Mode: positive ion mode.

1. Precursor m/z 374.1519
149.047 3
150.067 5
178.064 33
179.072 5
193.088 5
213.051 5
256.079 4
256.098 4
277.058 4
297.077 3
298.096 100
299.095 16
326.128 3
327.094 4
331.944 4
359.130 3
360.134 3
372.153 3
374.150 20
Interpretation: Formula candidates: C19H21FN3O4+ 0.40. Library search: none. Observed at 2.3 min.

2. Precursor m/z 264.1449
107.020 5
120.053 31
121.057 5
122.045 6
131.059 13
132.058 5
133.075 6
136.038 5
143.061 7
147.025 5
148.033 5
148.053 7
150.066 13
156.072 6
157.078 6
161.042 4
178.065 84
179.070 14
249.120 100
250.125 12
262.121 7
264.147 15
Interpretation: Fragments with one fitting formula: 143.061 C9H7N2+, 133.075 C8H9N2+. Formula: undetermined. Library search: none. Observed at 2.5 min.

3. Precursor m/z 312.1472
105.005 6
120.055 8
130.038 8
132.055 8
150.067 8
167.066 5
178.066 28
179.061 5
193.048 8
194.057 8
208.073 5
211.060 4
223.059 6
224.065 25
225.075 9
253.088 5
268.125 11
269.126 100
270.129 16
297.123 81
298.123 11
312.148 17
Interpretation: Fragments with one fitting formula: 132.055 C7H6N3+, 120.055 C6H6N3+. Formula candidates: C16H18N5O2+ 0.11. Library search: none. Observed at 2.6 min.

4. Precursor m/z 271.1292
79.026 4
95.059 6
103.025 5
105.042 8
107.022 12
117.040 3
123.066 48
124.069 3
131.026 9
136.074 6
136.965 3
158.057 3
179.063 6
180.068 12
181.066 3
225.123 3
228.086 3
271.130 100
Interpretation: Formula candidates: C12H19N2O5+ 0.87. Top candidate: [M+H]+ of C12H18N2O5. If C12H19N2O5+: main product ions: 228.086 C10H14NO5+, 225.123 C11H17N2O3+, 123.066 C4H11O4+. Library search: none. Observed at 2.7 min.

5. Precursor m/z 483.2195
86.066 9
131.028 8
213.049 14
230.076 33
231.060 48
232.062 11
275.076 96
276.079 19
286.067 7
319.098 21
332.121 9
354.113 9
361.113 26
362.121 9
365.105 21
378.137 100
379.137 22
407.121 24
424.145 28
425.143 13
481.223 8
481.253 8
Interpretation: Losses from the precursor: C3H9N to 424.145. Formula: undetermined. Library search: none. Observed at 2.9 min.

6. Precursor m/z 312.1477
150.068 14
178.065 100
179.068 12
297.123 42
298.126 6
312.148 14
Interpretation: Formula candidates: C12H26NO6S+ 0.11. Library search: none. Observed at 3.1 min.

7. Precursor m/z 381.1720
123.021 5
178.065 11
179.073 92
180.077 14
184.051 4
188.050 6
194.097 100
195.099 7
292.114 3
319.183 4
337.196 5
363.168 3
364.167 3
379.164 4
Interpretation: Tentative composition C24H21N4O+. Observed at 3.3 min.
Fragment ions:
- 194.097 = C14H12N+
- 179.073 = C13H9N+•
- 178.065 = C13H8N+

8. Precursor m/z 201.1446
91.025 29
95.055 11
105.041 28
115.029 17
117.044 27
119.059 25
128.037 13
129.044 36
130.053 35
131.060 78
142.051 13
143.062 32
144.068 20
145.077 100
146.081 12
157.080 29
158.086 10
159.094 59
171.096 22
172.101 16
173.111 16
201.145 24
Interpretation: Formula: undetermined. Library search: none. Observed at 3.7 min.

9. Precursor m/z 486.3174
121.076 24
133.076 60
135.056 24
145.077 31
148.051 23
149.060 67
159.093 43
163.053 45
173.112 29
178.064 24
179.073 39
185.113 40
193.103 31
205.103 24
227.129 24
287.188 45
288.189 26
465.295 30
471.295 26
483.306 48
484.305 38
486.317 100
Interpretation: Fragments with one fitting formula: 133.076 C8H9N2+, 121.076 C7H9N2+. Formula: undetermined. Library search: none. Observed at 4.5 min.

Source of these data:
Sample origin: Russula xerampelina
Instrument: impact HD
Setting: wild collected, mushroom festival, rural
Extract: methanol
Material: mushroom fruiting body tissue
Project: Mount Pisgah Mushrooms 2019 Samples
Keywords: Mushrooms, Mount Pisgah
Accession: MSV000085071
